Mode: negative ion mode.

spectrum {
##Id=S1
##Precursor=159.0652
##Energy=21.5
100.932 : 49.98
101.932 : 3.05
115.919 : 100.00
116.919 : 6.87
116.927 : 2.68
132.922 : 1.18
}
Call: Reads as inorganic or metal-containing ion. The spectrum may be mixed. Observed at 1296 s.

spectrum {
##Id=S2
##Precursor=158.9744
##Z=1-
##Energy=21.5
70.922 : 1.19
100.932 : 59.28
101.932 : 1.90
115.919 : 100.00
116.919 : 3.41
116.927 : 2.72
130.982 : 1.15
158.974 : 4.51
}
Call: Reads as inorganic or metal-containing ion. Observed at 1294 s.

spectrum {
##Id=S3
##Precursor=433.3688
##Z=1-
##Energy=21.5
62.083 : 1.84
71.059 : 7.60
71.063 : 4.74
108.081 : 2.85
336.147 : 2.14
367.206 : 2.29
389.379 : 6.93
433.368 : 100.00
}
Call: C28H49O3-; most likely C28H50O3 as [M-H]-. No structure assigned. Observed at 1296 s.

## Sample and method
Organism or sample type: Solanum lycopersicum
Acquired on: Thermo Q Exactive Plus Orbitrap
Study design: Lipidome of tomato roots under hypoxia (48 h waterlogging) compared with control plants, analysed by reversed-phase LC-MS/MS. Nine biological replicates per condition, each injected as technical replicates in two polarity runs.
Strain: Moneymaker
Method: C30 reversed phase, negative mode
Material: roots
Extract: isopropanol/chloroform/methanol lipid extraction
Treatment: control (no waterlogging)
Title: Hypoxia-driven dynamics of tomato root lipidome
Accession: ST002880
